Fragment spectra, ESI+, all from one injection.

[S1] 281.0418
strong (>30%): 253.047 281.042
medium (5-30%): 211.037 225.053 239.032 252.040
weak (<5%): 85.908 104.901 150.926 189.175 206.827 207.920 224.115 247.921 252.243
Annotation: Formula: undetermined. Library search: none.

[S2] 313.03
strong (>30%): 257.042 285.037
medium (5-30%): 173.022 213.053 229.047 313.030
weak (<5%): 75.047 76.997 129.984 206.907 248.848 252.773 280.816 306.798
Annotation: Formula: undetermined. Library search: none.

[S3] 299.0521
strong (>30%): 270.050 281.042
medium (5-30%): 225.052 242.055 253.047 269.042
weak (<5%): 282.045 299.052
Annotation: Formula: undetermined. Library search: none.

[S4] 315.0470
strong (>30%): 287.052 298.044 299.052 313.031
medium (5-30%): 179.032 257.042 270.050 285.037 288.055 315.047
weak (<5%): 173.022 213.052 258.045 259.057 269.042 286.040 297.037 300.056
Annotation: Formula: undetermined. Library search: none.

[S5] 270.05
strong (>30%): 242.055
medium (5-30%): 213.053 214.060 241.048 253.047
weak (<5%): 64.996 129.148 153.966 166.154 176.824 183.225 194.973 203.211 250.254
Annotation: Formula: undetermined. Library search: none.

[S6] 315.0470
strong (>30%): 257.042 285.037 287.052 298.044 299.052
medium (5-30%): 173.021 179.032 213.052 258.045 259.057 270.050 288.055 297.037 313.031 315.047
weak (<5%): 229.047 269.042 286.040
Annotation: Formula: undetermined. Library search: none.

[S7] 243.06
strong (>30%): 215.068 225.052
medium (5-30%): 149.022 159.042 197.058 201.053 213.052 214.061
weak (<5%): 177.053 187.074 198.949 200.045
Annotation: Formula: undetermined. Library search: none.

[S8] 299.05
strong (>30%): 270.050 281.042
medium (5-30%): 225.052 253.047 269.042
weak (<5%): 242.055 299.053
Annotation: Formula: undetermined. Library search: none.

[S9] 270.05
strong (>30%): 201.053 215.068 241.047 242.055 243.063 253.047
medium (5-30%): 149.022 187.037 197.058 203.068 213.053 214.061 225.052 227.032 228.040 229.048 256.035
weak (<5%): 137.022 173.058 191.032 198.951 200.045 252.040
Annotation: Formula: undetermined. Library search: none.

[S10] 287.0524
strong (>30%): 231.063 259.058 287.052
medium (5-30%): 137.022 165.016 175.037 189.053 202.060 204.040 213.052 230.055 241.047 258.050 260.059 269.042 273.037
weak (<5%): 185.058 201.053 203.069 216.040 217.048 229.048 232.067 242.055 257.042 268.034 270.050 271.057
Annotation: Formula: undetermined. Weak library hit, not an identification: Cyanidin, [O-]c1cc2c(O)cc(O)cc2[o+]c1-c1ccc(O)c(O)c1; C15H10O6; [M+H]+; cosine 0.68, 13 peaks.

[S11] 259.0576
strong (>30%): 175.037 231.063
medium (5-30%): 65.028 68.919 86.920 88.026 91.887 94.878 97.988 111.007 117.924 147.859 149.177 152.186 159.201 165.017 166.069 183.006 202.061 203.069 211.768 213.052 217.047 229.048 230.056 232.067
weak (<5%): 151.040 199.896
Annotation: Formula: undetermined. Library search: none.

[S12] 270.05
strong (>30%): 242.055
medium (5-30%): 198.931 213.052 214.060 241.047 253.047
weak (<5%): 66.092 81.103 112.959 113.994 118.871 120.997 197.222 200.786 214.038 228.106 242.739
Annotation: Formula: undetermined. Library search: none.

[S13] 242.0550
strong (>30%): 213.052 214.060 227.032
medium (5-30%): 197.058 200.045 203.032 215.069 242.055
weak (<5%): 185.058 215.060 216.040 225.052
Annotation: Formula: undetermined. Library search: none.

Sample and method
MS platform: LTQ Orbitrap
Material: polyphenol standard compound
Extract: 75% methanol with 0.1% formic acid
Run type: standard
Project: MSn study of polyphenol standards
Accession: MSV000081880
